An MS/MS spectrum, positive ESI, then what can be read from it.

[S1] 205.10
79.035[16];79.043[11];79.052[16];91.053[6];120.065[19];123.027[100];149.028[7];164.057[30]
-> Reads as inorganic or metal-containing ion. This scan alone may not settle the call. Eluted at 453 s.

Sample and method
Sample origin: Mus musculus
Instrument: ABI Sciex 5600 TripleTOF
Study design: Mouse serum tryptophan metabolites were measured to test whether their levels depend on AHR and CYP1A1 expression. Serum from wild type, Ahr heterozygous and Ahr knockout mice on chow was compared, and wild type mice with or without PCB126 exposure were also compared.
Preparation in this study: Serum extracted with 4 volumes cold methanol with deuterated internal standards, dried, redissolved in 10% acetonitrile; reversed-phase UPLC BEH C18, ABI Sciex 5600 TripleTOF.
Sample: treatment: PCB126; genotype: wild type; material: serum; chromatography: Reversed phase; ACQUITY UPLC BEH C18 (100 x 2.1mm,1.7um)
Title: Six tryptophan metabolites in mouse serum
